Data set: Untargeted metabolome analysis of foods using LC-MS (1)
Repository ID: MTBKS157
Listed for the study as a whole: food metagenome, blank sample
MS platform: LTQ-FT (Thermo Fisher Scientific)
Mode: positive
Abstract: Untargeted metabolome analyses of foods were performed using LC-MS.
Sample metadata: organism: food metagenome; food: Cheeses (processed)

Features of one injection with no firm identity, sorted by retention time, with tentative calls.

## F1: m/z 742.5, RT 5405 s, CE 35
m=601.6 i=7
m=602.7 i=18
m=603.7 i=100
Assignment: Ion formula C41H77NO8P+; adduct and structure open. This scan alone may not settle the call.

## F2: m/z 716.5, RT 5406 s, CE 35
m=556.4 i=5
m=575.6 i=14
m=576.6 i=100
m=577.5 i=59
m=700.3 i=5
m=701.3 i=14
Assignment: Ion formula probably C39H75NO8P+. Confidence 0.55.

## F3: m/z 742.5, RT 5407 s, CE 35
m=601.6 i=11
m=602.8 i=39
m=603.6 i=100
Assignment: Ion formula C41H77NO8P+; adduct and structure open. Likely class: Glycerophospholipids. This scan alone may not settle the call. Confidence 0.98.

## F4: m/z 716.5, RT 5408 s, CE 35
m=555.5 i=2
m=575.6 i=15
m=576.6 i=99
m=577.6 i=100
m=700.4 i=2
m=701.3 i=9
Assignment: Ion formula probably C39H75NO8P+. This scan alone may not settle the call. Confidence 0.86.

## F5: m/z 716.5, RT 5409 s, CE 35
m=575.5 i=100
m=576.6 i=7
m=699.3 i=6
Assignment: Ion formula probably C39H75NO8P+. Likely class: Glycerophospholipids. Confidence 0.88.

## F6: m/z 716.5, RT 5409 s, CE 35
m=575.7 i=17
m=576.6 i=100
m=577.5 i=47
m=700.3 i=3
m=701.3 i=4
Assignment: Ion formula probably C39H75NO8P+. This scan alone may not settle the call.

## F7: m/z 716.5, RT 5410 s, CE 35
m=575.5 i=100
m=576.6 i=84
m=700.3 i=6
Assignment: Ion formula probably C39H75NO8P+. This scan alone may not settle the call. Confidence 0.70.

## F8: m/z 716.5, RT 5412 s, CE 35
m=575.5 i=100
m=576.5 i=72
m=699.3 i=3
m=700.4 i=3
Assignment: Ion formula probably C39H75NO8P+. Likely class: Glycerophospholipids. Confidence 0.72.

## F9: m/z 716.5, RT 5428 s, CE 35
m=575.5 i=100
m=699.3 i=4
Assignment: Ion formula probably C39H75NO8P+. This scan alone may not settle the call.

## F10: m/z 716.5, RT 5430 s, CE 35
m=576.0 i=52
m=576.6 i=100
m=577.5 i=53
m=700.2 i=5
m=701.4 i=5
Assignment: Ion formula probably C39H75NO8P+. This scan alone may not settle the call.

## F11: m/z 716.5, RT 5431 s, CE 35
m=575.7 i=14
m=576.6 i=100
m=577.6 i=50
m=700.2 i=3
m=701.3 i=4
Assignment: Ion formula probably C39H75NO8P+. This scan alone may not settle the call. Confidence 0.83.

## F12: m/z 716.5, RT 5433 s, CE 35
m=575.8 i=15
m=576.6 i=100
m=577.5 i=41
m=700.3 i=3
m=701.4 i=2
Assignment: Ion formula probably C39H75NO8P+. This scan alone may not settle the call.

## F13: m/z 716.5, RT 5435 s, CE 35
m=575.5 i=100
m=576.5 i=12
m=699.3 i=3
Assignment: Ion formula probably C39H75NO8P+. This scan alone may not settle the call. Confidence 0.83.

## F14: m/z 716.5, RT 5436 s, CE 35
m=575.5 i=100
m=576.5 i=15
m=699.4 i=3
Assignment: Likely formula C39H74NO8P ([M+H]+, ion C39H75NO8P+). Likely class: Glycerophospholipids. Confidence 0.73.

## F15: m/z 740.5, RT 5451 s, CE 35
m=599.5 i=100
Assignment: Tentatively the lipid PE 34:1 (C39H76NO8P, [M+Na]+). This ion alone may not settle the call. Confidence 0.67.

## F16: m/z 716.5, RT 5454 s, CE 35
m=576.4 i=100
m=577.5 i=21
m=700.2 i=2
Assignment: Likely formula C39H74NO8P ([M+H]+, ion C39H75NO8P+). This scan alone may not settle the call. Confidence 0.71.

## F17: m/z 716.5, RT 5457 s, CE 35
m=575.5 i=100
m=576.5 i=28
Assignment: Ion formula probably C39H75NO8P+. This scan alone may not settle the call. Confidence 0.75.

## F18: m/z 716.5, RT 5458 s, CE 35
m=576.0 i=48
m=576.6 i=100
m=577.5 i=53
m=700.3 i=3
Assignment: Ion formula probably C39H75NO8P+. This scan alone may not settle the call.

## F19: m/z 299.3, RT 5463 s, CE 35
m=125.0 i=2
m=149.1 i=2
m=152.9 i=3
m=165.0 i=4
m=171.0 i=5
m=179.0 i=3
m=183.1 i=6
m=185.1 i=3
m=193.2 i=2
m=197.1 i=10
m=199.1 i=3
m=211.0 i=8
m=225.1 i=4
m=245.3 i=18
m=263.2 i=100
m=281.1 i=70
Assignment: Ion formula probably C18H35O3+. Confidence 0.54.

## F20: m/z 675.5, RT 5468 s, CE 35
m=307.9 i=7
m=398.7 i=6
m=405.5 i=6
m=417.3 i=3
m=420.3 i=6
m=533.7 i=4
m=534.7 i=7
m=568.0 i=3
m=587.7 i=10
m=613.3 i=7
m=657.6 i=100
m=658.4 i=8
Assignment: Reads as inorganic or metal-containing ion. Confidence 0.65.

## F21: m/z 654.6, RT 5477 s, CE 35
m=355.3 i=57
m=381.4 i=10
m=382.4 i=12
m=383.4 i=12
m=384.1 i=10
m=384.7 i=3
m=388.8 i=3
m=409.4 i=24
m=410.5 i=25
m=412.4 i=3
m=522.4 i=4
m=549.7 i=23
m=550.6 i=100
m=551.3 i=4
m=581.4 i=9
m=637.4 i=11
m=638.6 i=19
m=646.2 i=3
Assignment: Ion formula probably C39H76NO6+.

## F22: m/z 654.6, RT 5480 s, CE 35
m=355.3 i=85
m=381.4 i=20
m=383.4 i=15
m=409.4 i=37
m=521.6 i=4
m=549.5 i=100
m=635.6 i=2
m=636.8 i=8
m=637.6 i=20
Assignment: Ion formula probably C39H76NO6+. This scan alone may not settle the call.

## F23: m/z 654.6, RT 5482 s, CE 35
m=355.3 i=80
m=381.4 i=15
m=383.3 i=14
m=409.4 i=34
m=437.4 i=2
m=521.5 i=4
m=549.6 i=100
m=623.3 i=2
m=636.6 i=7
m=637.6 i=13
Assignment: Ion formula probably C39H76NO6+. This scan alone may not settle the call.

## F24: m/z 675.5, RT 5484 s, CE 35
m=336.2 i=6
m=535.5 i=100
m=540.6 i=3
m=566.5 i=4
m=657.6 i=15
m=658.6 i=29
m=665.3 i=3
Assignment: Reads as inorganic or metal-containing ion. Confidence 0.80.

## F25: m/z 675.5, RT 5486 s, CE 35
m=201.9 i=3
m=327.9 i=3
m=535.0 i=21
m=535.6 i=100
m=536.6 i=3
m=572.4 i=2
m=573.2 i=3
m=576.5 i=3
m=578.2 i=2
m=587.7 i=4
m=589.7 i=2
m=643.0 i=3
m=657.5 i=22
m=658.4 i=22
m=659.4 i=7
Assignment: Reads as inorganic or metal-containing ion. This scan alone may not settle the call. Confidence 0.78.
